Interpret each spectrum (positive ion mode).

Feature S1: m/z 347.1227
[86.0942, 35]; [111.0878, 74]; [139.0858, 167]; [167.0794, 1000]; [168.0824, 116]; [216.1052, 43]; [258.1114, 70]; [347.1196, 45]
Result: C17H19N2O6+; most likely C17H18N2O6 as [M+H]+. No structure assigned. tR 1.5 min.

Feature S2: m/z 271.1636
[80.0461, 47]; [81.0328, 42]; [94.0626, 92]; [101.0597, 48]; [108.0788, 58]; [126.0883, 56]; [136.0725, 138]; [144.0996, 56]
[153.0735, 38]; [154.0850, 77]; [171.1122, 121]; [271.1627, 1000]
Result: C13H23N2O4+; most likely C13H22N2O4 as [M+H]+. No structure assigned. A better scan would help confirm this. tR 1.6 min.

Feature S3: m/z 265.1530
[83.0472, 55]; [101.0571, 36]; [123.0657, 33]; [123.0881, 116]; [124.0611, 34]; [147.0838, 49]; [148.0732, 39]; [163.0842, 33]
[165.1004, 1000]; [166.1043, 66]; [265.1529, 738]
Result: Tentative formulas, best first: C14H21N2O3+ (score 0.49, explains 55%). tR 0.8 min.

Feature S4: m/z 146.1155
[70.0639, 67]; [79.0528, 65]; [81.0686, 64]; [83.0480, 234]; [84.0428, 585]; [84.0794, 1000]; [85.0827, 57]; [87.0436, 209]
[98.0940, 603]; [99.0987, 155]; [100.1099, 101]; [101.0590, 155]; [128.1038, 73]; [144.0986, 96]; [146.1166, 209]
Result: Ion formula probably C7H16NO2+. tR 0.3 min.

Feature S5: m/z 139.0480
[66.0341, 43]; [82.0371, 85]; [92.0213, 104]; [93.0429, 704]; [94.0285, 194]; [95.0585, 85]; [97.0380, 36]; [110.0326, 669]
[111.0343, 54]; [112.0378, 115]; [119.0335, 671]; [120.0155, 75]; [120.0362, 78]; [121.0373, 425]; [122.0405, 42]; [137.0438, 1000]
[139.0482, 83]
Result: C6H7N2O2+; most likely C6H6N2O2 as [M+H]+. No structure assigned. Much of the strong signal is not assigned to this ion. tR 0.3 min.

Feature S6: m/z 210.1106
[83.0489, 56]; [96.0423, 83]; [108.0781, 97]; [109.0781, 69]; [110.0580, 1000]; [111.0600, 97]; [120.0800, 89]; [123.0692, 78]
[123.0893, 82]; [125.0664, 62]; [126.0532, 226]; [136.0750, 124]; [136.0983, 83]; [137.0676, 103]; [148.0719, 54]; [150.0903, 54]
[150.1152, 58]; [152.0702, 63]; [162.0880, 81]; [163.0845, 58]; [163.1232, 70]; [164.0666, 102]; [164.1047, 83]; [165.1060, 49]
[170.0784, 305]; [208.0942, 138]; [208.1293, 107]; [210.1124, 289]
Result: Ion formula probably C11H16NO3+. tR 0.5 min.

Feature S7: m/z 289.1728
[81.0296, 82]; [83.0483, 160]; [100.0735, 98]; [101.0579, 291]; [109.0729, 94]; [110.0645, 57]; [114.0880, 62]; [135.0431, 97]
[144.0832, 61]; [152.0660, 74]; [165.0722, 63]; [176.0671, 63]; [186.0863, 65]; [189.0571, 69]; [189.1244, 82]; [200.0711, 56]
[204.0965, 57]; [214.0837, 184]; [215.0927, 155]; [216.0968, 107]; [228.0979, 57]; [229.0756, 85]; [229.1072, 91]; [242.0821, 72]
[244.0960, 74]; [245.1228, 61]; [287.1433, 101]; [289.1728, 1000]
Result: Ion formula probably C13H25N2O5+. A better scan would help confirm this. tR 0.8 min.

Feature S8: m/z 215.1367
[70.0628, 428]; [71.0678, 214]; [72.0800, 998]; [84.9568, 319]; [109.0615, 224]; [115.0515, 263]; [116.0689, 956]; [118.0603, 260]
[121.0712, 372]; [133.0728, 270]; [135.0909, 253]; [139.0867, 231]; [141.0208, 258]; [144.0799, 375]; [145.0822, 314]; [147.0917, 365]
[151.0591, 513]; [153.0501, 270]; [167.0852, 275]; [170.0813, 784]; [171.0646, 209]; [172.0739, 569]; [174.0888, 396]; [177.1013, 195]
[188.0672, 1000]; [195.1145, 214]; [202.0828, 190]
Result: Ion formula C10H19N2O3+; adduct and structure open. A better scan would help confirm this. tR 0.6 min.

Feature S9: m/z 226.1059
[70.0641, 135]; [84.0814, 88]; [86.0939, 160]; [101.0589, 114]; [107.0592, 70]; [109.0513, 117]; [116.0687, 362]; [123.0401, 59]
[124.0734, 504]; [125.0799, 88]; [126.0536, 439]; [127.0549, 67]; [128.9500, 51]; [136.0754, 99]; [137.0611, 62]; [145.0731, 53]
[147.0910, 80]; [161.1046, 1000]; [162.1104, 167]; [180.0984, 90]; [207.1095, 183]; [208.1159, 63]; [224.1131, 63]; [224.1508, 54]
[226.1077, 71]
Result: Ion formula C11H16NO4+; adduct and structure open. A better scan would help confirm this. tR 0.9 min.

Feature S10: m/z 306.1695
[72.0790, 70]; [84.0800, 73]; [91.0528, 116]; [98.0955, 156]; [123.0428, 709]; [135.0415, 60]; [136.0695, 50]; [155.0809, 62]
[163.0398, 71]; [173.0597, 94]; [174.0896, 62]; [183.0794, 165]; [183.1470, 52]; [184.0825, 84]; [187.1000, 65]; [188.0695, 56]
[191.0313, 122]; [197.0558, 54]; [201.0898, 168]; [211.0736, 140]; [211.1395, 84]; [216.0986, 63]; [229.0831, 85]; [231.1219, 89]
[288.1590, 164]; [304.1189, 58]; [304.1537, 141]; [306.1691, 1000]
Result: Ion formula probably C17H24NO4+. tR 0.7 min.

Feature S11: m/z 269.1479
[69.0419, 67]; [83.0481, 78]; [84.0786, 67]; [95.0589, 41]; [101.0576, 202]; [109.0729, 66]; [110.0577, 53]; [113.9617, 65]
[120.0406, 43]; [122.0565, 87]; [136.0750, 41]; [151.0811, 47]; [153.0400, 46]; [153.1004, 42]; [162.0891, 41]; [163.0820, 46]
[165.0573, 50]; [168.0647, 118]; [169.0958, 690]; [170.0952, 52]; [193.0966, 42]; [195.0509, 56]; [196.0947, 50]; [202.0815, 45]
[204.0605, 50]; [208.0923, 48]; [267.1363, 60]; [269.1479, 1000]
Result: Ion formula probably C13H21N2O4+. A better scan would help confirm this. tR 0.5 min.
Candidates for C13H21N2O4 [M]+, with the chance of each: O=C(O)CCCCn1cc[n+](CCCCC(=O)O)c1 (in silico) (0.10); none of these (0.90)

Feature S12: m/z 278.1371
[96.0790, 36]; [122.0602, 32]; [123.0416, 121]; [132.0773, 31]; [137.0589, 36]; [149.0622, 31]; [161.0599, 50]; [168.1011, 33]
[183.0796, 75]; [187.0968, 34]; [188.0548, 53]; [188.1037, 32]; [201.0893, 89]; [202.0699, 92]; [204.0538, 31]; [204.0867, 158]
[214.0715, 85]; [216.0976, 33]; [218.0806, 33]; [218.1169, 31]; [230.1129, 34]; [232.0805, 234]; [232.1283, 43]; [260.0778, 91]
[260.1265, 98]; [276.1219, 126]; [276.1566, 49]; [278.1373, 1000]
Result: Ion formula probably C15H20NO4+. tR 0.5 min.

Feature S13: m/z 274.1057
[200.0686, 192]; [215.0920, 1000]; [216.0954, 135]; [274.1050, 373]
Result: C15H16NO4+; most likely C15H15NO4 as [M+H]+. No structure assigned. tR 0.4 min.

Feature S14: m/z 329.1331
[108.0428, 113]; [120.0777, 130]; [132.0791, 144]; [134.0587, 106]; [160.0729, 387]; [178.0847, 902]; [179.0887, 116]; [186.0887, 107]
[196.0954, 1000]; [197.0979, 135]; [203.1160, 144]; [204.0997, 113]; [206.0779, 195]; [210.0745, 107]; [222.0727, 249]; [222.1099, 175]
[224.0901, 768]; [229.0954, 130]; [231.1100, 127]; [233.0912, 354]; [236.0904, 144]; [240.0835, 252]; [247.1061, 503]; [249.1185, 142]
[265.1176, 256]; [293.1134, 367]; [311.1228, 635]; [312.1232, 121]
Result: C14H21N2O7+; most likely C14H20N2O7 as [M+H]+. No structure assigned. tR 0.5 min.

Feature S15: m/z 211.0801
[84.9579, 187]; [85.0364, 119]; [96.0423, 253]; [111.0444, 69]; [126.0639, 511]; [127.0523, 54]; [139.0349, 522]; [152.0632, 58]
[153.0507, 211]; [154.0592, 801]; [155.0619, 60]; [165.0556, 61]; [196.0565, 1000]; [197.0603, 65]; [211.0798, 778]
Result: Tentatively 1,3,7-trimethyluric acid, Cn1c(=O)c2c(nc(O)n2C)n(C)c1=O or a related isomer (C8H10N4O3, [M+H]+). tR 1.2 min.
Candidates for C8H10N4O3 [M+H]+, with the chance of each: 1,3,7-trimethyluric acid, Cn1c(=O)c2c(nc(O)n2C)n(C)c1=O (0.30); 1,7,9-trimethyl-3H-purine-2,6,8-trione, Cn1c(=O)[nH]c2c(c1=O)n(C)c(=O)n2C (0.09); 1,3,9-trimethyluric acid, Cn1c(=O)c2[nH]c(=O)n(C)c2n(C)c1=O (0.06); 8-methoxy-3,7-dimethylpurine-2,6-dione, COc1nc2c(c(O)nc(=O)n2C)n1C (in silico) (0.04); 2-methoxy-1,7-dimethyl-9H-purine-6,8-dione, COc1nc2nc(O)n(C)c2c(=O)n1C (in silico) (0.04); none of these (0.47)

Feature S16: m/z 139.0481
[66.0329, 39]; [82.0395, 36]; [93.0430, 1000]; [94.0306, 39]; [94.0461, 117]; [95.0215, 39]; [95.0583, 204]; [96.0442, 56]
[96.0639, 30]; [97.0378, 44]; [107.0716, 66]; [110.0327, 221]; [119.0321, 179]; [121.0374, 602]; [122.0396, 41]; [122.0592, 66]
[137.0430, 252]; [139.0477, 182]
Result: [M+H]+ of C6H6N2O2, probably Urocanic acid, O=C(O)C=Cc1cnc[nH]1. tR 0.3 min.
Candidates for C6H6N2O2 [M+H]+, with the chance of each: Urocanic acid, O=C(O)C=Cc1cnc[nH]1 (0.82); 2-(1H-pyrimidin-6-ylidene)acetic acid, O=C(O)C=C1C=CN=CN1 (0.06); none of these (0.12)

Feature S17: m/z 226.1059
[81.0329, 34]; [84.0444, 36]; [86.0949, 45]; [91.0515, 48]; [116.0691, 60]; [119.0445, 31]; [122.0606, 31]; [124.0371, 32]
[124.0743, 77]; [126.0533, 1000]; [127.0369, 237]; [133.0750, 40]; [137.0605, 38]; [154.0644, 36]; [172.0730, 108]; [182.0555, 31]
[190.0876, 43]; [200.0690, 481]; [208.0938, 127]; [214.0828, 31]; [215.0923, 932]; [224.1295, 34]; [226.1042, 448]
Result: C11H16NO4+; most likely C11H15NO4 as [M+H]+. No structure assigned. A better scan would help confirm this. tR 0.7 min.

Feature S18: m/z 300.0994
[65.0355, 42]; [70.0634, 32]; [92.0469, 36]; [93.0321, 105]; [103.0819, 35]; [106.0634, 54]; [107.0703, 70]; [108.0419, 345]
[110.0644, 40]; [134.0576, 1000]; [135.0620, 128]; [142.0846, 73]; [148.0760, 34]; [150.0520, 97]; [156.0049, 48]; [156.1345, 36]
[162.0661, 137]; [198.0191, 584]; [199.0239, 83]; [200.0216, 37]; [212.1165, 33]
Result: C12H18N3O4S+; most likely C12H17N3O4S as [M+H]+. No structure assigned. tR 1.6 min.

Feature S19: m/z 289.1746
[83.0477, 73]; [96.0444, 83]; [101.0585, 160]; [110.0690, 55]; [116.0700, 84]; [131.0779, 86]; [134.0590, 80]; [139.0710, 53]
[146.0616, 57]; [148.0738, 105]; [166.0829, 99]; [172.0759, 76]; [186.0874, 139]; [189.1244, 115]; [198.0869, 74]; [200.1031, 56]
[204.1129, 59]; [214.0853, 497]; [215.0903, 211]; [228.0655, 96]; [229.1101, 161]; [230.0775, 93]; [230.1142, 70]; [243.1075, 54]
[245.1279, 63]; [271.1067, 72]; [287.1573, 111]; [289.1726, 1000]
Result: Ion formula probably C13H25N2O5+. A better scan would help confirm this. tR 0.8 min.

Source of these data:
Organism: Homo sapiens
Acquired on: maXis
Preparation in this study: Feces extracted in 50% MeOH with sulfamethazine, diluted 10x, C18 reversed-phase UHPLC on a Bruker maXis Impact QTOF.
Material: feces
Method: C18 RP-UHPLC, Bruker maXis Impact
Extract: 50% methanol
Clinical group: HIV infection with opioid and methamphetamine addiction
Treatment: no buffer
Data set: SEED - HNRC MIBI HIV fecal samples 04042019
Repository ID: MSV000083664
